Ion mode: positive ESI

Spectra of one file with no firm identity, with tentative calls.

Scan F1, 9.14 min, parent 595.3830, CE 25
67.0548: 30 = C5H7+ | 79.0547: 28 = C6H7+ | 81.0703: 75 = C6H9+ | 85.0653: 34 = C5H9O+ | 93.0702: 51 = C7H9+ | 95.0494: 37 = C6H7O+ | 95.0858: 59 = C7H11+ | 105.0700: 45 = C8H9+ | 107.0857: 74 = C8H11+ | 109.0651: 30 = C7H9O+ | 109.1013: 29 = C8H13+ | 119.0857: 64 = C9H11+ | 121.1011: 69 = C9H13+ | 131.0853: 41 = C10H11+ | 133.1009: 49 = C10H13+ | 135.1170: 32 = C10H15+ | 145.1010: 72 = C11H13+ | 147.1167: 100 = C11H15+ | 157.1011: 31 = C12H13+ | 159.1169: 45 = C12H15+ | 161.1325: 36 = C12H17+ | 171.1166: 29 = C13H15+ | 173.1322: 48 = C13H17+ | 185.1322: 51 = C14H17+ | 187.1476: 33 = C14H19+ | 199.1475: 31 = C15H19+ | 201.1642: 33 = C15H21+ | 229.1585: 29 = C16H21O+ | 329.2092: 37 | 347.2206: 64 = C21H31O4+ | 365.2318: 77 = C21H33O5+ | 373.2364: 78 = C23H33O4+ | 391.2472: 88 = C23H35O5+ | 509.3258: 35 = C32H45O5+ loss of CH10O4 | 527.3344: 58 | 545.3464: 34 = C32H49O7+ loss of CH6O2
Best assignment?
Tentative composition C33H55O9+. Estimated probability 0.90.

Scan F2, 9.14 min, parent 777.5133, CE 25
67.0548: 38 = C5H7+ | 79.0547: 33 = C6H7+ | 81.0703: 86 = C6H9+ | 91.0546: 36 = C7H7+ | 93.0702: 67 = C7H9+ | 95.0858: 88 = C7H11+ | 105.0701: 61 = C8H9+ | 107.0857: 87 = C8H11+ | 119.0855: 86 = C9H11+ | 121.1012: 84 = C9H13+ | 123.0804: 37 = C8H11O+ | 127.0753: 38 = C7H11O2+ | 131.0854: 61 = C10H11+ | 133.1010: 67 = C10H13+ | 135.1167: 45 = C10H15+ | 145.1009: 81 = C11H13+ | 147.1166: 100 = C11H15+ | 149.0960: 76 = C10H13O+ | 157.1011: 39 = C12H13+ | 159.1165: 53 = C12H15+ | 161.1323: 41 = C12H17+ | 163.1114: 36 = C11H15O+ | 165.0907: 33 = C10H13O2+ | 167.1065: 49 = C10H15O2+ | 173.1319: 47 = C13H17+ | 185.1322: 43 = C14H17+ | 187.1478: 36 = C14H19+ | 199.1476: 35 = C15H19+ | 347.2212: 45 = C21H31O4+ | 365.2315: 67 = C21H33O5+ | 373.2365: 41 = C23H33O4+ | 391.2477: 74 = C23H35O5+ | 407.2424: 47 = C23H35O6+ | 691.4567: 64 = C43H63O7+ loss of CH10O4 | 709.4666: 67 = C43H65O8+ loss of CH8O3 | 727.4763: 41 = C43H67O9+ loss of CH6O2
Annotation?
Likely formula C44H72O11 ([M+H]+, ion C44H73O11+). Estimated probability 0.73.

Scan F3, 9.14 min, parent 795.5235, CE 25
67.0549: 35 = C5H7+ | 79.0547: 35 = C6H7+ | 81.0703: 100 = C6H9+ | 91.0545: 32 = C7H7+ | 93.0702: 66 = C7H9+ | 95.0494: 34 = C6H7O+ | 95.0858: 76 = C7H11+ | 105.0699: 72 = C8H9+ | 107.0858: 78 = C8H11+ | 119.0855: 79 = C9H11+ | 121.1013: 67 = C9H13+ | 123.0802: 29 = C8H11O+ | 131.0853: 58 = C10H11+ | 133.1011: 59 = C10H13+ | 135.1165: 33 = C10H15+ | 145.1008: 79 = C11H13+ | 147.1167: 84 = C11H15+ | 149.0958: 43 = C10H13O+ | 157.1011: 37 = C12H13+ | 159.1164: 58 = C12H15+ | 161.1324: 32 = C12H17+ | 163.1115: 32 = C11H15O+ | 167.1066: 29 = C10H15O2+ | 171.1161: 37 = C13H15+ | 173.1320: 34 = C13H17+ | 185.1321: 36 = C14H17+ | 187.1481: 45 = C14H19+ | 199.1478: 35 = C15H19+ | 347.2205: 53 = C21H31O4+ | 365.2307: 75 | 373.2375: 30 = C23H33O4+ | 391.2477: 41 = C23H35O5+ | 565.3876: 35 | 666.3073: 34 | 691.4563: 44 = C43H63O7+ loss of CH12O5 | 709.4672: 51 = C43H65O8+ loss of CH10O4
Best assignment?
Tentative composition C44H75O12+. Estimated probability 0.69.

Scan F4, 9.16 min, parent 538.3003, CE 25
81.0702: 10 = C6H9+ | 95.0855: 13 = C7H11+ | 96.0443: 12 = C5H6NO+ | 96.8852: 24 | 109.1011: 10 = C8H13+ | 154.0856: 16 = C8H12NO2+ | 237.1842: 10 = C15H25O2+ | 261.1836: 13 | 321.2042: 16 | 333.2047: 14 | 356.2196: 20 = C19H32O6+• | 365.2301: 13 | 426.2607: 14 = C23H38O7+• | 442.2584: 14 = C26H36NO5+ loss of C2H8O4 | 444.2744: 26 = C26H38NO5+ loss of C2H6O4 | 452.2406: 16 = C24H36O8+• | 470.2524: 100 = C27H36NO6+ loss of CH8O3 | 488.2634: 34 = C27H38NO7+ loss of CH6O2 | 502.2805: 38 = C28H40NO7+ loss of 2 H2O | 520.2898: 65 = C28H42NO8+ loss of H2O
Which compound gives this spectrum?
Tentative composition C28H44NO9+. Estimated probability 0.86.

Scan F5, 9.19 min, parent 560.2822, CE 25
70.0657: 1 = C4H8N+ | 96.8865: 1 | 140.0684: 1 = C5H11NNaO2+ | 301.2127: 1 = C18H30NaO2+ | 329.2083: 1 = C19H30NaO3+ | 345.2025: 4 = C19H30NaO4+ | 373.1980: 3 = C20H30NaO5+ loss of C8H13NO4 | 405.2238: 9 = C21H34NaO6+ loss of C7H9NO3 | 456.2689: 2 | 482.2483: 1 = C23H39NaO9+• | 484.2655: 1 = C26H39NNaO6+ loss of C2H4O3 | 500.2607: 4 = C26H39NNaO7+ loss of C2H4O2 | 528.2571: 2 = C27H39NNaO8+ loss of CH4O | 560.2821: 100 = C28H43NNaO9+ precursor
What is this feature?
Tentative composition C28H43NNaO9+. Estimated probability 0.74.

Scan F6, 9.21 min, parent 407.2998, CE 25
57.0341: 100 = C3H5O+ | 59.0498: 30 = C3H7O+ | 81.0703: 7 = C6H9+ | 97.0651: 3 | 99.0807: 44 = C6H11O+ | 101.0963: 9 = C6H13O+ | 115.0754: 14 = C6H11O2+ | 117.0910: 13 = C6H13O2+ | 119.0858: 3 | 157.1221: 60 = C9H17O2+ | 175.1326: 5 = C9H19O3+ | 215.1642: 5 = C12H23O3+ loss of C9H20O4 | 389.2319: 5 | 407.2973: 4 = C21H43O7+ precursor
What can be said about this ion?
[M+H]+ of C21H42O7; best candidate, uncertain: C=CCOCC(C)OCC(C)OCC(C)OCC(C)OCC(C)OCC(C)O. Likely class: Organooxygen compounds. Estimated probability 0.53.
Possible structures for C21H42O7 [M+H]+ (probability): C=CCOCC(C)OCC(C)OCC(C)OCC(C)OCC(C)OCC(C)O (0.53); none of these (0.47)

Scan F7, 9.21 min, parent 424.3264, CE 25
57.0341: 100 = C3H5O+ | 59.0498: 29 = C3H7O+ | 81.0704: 5 = C6H9+ | 99.0807: 50 = C6H11O+ | 101.0964: 9 = C6H13O+ | 115.0754: 14 = C6H11O2+ | 117.0910: 13 = C6H13O2+ | 157.1220: 98 = C9H17O2+ | 175.1324: 11 = C9H19O3+ | 215.1638: 19 = C12H23O3+ | 233.1743: 7 = C12H25O4+ loss of C9H21NO3 | 407.2993: 63 = C21H43O7+ loss of NH3 | 424.3239: 6 = C21H46NO7+ precursor
Identity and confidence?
[M+NH4]+ of C21H42O7; best candidate, uncertain: C=CCOCC(C)OCC(C)OCC(C)OCC(C)OCC(C)OCC(C)O. Likely class: Organooxygen compounds. Estimated probability 0.59.
Possible structures for C21H42O7 [M+NH4]+ (probability): C=CCOCC(C)OCC(C)OCC(C)OCC(C)OCC(C)OCC(C)O (0.59); C=CCOC(C)COC(C)COC(C)COC(C)COC(C)COC(C)CO (in silico) (0.03); none of these (0.38)

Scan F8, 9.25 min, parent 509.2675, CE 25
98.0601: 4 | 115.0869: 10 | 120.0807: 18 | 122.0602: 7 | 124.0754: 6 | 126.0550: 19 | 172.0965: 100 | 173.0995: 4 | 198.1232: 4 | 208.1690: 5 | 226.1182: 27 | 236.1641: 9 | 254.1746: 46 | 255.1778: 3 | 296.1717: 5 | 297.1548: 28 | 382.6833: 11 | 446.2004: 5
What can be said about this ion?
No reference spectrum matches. No confident formula. By mass alone: 172.0965 C8H14NO3+, 126.0550 C6H8NO2+, 124.0754 C7H10NO+, 122.0602 C7H8NO+, 120.0807 C8H10N+, 115.0869 C5H11N2O+. Commonly read as 120.0807 (phenylalanine immonium), though other structures fit.

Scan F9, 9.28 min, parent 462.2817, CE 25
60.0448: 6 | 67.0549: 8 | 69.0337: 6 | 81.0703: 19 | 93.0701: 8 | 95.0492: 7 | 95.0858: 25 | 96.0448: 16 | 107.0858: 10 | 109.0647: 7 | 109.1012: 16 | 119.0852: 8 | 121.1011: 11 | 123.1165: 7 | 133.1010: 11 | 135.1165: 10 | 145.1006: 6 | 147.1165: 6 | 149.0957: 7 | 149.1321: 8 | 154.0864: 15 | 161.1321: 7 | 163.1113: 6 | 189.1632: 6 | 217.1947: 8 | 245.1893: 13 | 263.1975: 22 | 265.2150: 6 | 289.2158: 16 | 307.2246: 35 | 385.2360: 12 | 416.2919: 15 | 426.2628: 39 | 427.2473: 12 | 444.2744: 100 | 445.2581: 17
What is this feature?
Tentative composition C21H45KNO7+. Another ion of the same compound would help confirm this.

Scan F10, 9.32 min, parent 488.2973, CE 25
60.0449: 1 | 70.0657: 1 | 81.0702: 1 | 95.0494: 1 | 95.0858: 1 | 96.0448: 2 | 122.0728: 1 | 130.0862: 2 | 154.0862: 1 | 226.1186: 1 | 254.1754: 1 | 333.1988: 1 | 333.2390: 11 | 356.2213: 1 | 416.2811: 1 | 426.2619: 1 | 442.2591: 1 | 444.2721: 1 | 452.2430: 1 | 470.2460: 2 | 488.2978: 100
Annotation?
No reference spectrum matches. No confident formula. By mass alone: 154.0862 C8H12NO2+, 130.0862 C6H12NO2+, 96.0448 C5H6NO+, 95.0858 C7H11+, 95.0494 C6H7O+, 81.0702 C6H9+.

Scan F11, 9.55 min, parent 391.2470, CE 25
67.0548: 8 = C5H7+ | 79.0546: 13 = C6H7+ | 81.0703: 26 = C6H9+ | 85.0651: 13 = C5H9O+ | 91.0545: 8 = C7H7+ | 93.0702: 15 = C7H9+ | 95.0858: 13 = C7H11+ | 97.0652: 8 = C6H9O+ | 105.0699: 10 = C8H9+ | 107.0857: 13 = C8H11+ | 109.0649: 8 = C7H9O+ | 119.0855: 15 = C9H11+ | 121.1011: 14 = C9H13+ | 125.0596: 9 = C7H9O2+ | 127.0753: 10 = C7H11O2+ | 131.0853: 16 = C10H11+ | 133.1009: 17 = C10H13+ | 135.1168: 8 = C10H15+ | 137.0959: 11 = C9H13O+ | 145.1009: 15 = C11H13+ | 147.1167: 13 = C11H15+ | 149.0958: 9 = C10H13O+ | 157.1008: 9 = C12H13+ | 159.1165: 11 = C12H15+ | 163.1117: 7 = C11H15O+ | 171.1163: 11 = C13H15+ | 173.1322: 23 = C13H17+ | 201.1636: 11 = C15H21+ loss of C8H14O5 | 211.1479: 9 = C16H19+ loss of C7H16O5 | 229.1582: 14 = C16H21O+ loss of C7H14O4 | 247.1690: 16 = C16H23O2+ loss of C7H12O3 | 313.2151: 8 = C21H29O2+ loss of C2H6O3 | 331.2258: 8 = C21H31O3+ loss of C2H4O2 | 355.2258: 12 = C23H31O3+ loss of 2 H2O | 373.2360: 29 | 391.2470: 100 = C23H35O5+ precursor
Which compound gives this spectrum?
Ion formula C23H35O5+; adduct and structure open. Estimated probability 1.00.

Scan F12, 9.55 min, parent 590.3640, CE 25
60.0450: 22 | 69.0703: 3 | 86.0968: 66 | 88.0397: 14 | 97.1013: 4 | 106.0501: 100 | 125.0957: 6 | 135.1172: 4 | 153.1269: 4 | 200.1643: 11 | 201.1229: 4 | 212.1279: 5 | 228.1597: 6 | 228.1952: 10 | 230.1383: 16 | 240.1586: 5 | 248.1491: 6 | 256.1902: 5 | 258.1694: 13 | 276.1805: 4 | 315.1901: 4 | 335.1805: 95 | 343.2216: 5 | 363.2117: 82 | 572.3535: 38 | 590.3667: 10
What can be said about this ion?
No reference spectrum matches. Formula candidates: C28H52N3O10+ (score 0.23, explains 95%). Neutral losses: H2O to 572.3535. By mass alone: 125.0957 C8H13O+, 106.0501 C3H8NO3+, 88.0397 C3H6NO2+, 86.0968 C5H12N+. Commonly read as 86.0968 (leucine or isoleucine immonium), though other structures fit.

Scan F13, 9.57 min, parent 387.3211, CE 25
70.0656: 33 = C4H8N+ | 115.0867: 100 = C5H11N2O+ | 116.0707: 14 = C5H10NO2+ | 133.0970: 4 = C5H13N2O2+ | 141.0656: 3 | 351.2997: 13 = C21H39N2O2+ loss of 2 H2O | 369.3104: 38 = C21H41N2O3+ loss of H2O | 387.3207: 58 = C21H43N2O4+ precursor
What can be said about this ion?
Tentatively 3-hydroxyhexadecanoyl ornithine, CCCCCCCCCCCCCC(O)CC(=O)NC(CCCN)C(=O)O or a related isomer (C21H42N2O4, [M+H]+). Likely class: Carboxylic acids and derivatives. Estimated probability 0.56.
Possible structures for C21H42N2O4 [M+H]+ (probability): 3-hydroxyhexadecanoyl ornithine, CCCCCCCCCCCCCC(O)CC(=O)NC(CCCN)C(=O)O (0.56); none of these (0.44)

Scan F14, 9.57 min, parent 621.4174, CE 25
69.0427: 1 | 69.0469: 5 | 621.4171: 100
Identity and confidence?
Ion formula C30H62NaO11+; adduct and structure open. Another ion of the same compound would help confirm this.

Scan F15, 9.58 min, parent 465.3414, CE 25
57.0342: 100 = C3H5O+ | 59.0498: 29 = C3H7O+ | 81.0703: 5 = C6H9+ | 99.0807: 42 = C6H11O+ | 101.0964: 8 = C6H13O+ | 115.0755: 13 = C6H11O2+ | 117.0911: 13 = C6H13O2+ | 157.1221: 66 = C9H17O2+ | 175.1330: 4 = C9H19O3+ | 215.1638: 8 = C12H23O3+ | 447.2942: 4
Best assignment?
Likely formula C24H48O8 ([M+H]+, ion C24H49O8+). Likely class: Organooxygen compounds. Estimated probability 0.87.
Possible structures (probability): C=CCOCC(C)OCC(C)OCC(C)OCC(C)OCC(C)OCC(C)OCC(C)O as [M+H]+ (in silico) (0.16); PPG (8), CC(O)COC(C)COC(C)COC(C)COC(C)COC(C)COC(C)COC(C)CO as [M+H-H2O]+ (0.10); none of these (0.74)
